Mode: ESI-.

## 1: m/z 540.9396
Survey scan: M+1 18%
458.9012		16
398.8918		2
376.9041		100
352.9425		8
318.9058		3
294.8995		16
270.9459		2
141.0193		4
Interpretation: Likely inorganic or metal-containing ion. (p = 0.80). Retention 5.6 min.

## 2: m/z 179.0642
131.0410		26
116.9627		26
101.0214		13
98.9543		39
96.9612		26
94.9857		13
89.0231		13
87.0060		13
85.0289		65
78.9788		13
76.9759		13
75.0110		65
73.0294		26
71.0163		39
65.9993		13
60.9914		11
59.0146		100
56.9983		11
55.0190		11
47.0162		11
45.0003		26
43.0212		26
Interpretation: No annotation. Retention 5.6 min.

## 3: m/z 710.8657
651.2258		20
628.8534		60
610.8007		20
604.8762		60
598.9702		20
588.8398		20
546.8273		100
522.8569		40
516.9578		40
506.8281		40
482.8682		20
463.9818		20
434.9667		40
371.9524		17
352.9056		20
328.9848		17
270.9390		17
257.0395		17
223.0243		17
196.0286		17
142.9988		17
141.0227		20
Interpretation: Small ions: 142.9988 C5H3O5-. Retention 5.6 min.

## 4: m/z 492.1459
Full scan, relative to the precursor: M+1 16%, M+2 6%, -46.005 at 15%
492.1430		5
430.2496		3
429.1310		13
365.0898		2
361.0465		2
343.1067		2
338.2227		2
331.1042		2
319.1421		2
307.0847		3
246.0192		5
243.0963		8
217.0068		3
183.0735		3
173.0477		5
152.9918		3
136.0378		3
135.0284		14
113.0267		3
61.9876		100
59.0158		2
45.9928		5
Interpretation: Ranked ion formulas (unconfirmed): C27H26NO6S- (score 0.10, explains 78%). Retention 5.5 min.

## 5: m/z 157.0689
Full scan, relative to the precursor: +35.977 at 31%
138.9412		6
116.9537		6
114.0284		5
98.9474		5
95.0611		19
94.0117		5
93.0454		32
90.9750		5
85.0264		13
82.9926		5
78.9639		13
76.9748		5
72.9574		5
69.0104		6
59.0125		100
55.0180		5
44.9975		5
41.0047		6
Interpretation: Small ions: 55.0180 C3H3O-, 41.0047 C2HO-. Retention 5.6 min.

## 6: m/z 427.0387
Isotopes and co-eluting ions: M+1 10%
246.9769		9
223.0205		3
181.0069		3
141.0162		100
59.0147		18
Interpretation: Ranked ion formulas (unconfirmed): C12H16N2O13P- (score 0.42, explains 95%). Small ions: 59.0147 C2H3O2-. Retention 5.5 min.

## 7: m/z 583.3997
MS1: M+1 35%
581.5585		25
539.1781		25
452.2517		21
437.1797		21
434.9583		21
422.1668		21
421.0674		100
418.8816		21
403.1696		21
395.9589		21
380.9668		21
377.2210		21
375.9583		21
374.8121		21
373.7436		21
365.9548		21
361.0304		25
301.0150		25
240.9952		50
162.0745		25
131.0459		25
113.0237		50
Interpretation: No confident match or formula. Retention 5.7 min.

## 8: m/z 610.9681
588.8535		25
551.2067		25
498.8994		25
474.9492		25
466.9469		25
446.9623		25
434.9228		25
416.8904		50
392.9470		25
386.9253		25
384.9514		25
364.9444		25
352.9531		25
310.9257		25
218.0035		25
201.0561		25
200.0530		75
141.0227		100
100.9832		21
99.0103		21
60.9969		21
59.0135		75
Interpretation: Small ions: 99.0103 C4H3O3-, 59.0135 C2H3O2-. Retention 5.6 min.

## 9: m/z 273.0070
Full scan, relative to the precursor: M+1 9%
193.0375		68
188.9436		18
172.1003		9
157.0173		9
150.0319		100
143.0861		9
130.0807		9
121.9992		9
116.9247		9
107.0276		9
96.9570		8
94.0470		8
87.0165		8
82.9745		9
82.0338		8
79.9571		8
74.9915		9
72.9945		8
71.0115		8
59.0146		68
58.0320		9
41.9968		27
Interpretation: Small ions: 72.9945 C2HO3-, 59.0146 C2H3O2-. Retention 5.7 min.

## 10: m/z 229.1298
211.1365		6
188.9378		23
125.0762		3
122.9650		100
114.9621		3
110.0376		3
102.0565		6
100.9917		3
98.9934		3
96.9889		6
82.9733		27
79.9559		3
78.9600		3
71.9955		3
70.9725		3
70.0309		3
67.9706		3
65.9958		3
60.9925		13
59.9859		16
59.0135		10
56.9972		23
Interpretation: Small ions: 102.0565 C4H8NO2-. The spectrum may be mixed. Retention 5.6 min.

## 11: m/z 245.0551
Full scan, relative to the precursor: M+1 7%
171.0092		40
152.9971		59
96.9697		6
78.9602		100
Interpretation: Ranked ion formulas (unconfirmed): C5H14N2O7P- (score 0.09, explains 96%). Retention 5.5 min.

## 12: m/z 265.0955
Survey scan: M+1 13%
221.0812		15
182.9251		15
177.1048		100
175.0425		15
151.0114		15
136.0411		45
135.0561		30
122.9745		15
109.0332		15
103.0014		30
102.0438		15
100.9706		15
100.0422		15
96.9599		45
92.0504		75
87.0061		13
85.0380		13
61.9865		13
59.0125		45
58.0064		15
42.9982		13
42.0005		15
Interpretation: Small ions: 100.0422 C4H6NO2-. Retention 5.7 min.

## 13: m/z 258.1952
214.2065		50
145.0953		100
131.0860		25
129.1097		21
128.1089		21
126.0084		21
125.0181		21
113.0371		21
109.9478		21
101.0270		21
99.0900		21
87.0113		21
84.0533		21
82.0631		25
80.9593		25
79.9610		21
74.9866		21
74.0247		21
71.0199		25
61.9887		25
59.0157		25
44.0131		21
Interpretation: Precursor loses CO2 to 214.2065. Retention 5.6 min.

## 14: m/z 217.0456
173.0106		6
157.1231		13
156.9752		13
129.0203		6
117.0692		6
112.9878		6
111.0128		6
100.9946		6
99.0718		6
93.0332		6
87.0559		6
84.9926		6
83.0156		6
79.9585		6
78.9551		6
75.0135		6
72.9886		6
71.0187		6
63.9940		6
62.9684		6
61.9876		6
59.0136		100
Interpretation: Ranked ion formulas (unconfirmed): C7H9N2O6- (score 0.48, explains 51%). Small ions: 87.0559 C3H7N2O-, 59.0136 C2H3O2-. Retention 5.7 min.

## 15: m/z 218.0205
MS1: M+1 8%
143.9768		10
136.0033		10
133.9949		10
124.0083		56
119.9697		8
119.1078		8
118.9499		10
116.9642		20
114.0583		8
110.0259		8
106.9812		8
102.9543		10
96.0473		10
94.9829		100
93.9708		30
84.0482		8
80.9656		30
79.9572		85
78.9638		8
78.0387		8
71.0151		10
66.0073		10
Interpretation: Small ions: 110.0259 C5H4NO2-, 71.0151 C3H3O2-. Retention 5.6 min.

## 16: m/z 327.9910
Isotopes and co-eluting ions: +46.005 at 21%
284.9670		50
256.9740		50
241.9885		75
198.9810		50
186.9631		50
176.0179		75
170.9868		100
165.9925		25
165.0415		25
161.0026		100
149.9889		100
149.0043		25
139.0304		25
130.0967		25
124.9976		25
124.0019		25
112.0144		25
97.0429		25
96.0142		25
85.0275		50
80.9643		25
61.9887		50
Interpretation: Small ions: 97.0429 C4H5N2O-. Retention 5.7 min.

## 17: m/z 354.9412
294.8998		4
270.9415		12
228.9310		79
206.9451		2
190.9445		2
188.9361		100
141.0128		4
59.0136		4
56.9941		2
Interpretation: Likely inorganic or metal-containing ion. (p = 0.80). Retention 5.5 min.

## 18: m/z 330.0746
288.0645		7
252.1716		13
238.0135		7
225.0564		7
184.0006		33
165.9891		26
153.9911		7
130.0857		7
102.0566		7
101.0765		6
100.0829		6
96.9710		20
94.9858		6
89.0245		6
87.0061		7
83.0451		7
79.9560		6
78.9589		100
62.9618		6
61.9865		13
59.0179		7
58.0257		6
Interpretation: Small ions: 102.0566 C4H8NO2-, 89.0245 C3H5O3-. Retention 5.7 min.

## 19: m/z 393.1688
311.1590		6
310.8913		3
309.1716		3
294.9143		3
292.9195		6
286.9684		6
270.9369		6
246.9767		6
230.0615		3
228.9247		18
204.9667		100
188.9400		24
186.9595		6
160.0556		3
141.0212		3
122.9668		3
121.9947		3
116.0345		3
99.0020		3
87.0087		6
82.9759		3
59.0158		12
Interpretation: Small ions: 87.0087 C3H3O3-, 59.0158 C2H3O2-. The spectrum may be mixed. Retention 5.5 min.

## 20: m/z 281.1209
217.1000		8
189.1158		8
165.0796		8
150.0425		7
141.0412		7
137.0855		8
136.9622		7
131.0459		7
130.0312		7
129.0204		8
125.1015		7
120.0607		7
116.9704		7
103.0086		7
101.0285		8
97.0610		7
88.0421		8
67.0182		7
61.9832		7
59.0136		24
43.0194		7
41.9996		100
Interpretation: Small ions: 88.0421 C3H6NO2-, 59.0136 C2H3O2-, 43.0194 C2H3O-. The spectrum may be mixed. Retention 5.5 min.

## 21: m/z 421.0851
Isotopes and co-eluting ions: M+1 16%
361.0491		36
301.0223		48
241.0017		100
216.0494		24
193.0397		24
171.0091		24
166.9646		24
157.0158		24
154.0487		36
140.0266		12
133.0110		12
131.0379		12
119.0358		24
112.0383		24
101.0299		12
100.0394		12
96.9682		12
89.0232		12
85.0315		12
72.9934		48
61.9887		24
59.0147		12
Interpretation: Small ions: 85.0315 C4H5O2-, 72.9934 C2HO3-, 59.0147 C2H3O2-. Retention 5.7 min.

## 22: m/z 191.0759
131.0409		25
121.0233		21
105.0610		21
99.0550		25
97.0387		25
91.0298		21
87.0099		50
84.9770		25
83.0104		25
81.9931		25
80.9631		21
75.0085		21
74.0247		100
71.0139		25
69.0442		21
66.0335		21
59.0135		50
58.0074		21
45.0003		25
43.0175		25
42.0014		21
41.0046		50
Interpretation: Small ions: 87.0099 C3H3O3-, 75.0085 C2H3O3-, 71.0139 C3H3O2-, 59.0135 C2H3O2-, 41.0046 C2HO-. Retention 5.6 min.

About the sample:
Source: Haliotis discus hannai
Acquired on: ABI Sciex 5600 TripleTOF
Treatment: 31 °C acute heat for 3 hours
Method: negative ion mode, HILIC
Material: hepatopancreas
Acclimation: 30 °C for 62 days
Sample metadata: heat exposure: group H exposure to 31°C for 3hours; chromatography: HILIC; Acquity UPLC BEH Amide (100 x 2.1mm, 1.7µm)
Data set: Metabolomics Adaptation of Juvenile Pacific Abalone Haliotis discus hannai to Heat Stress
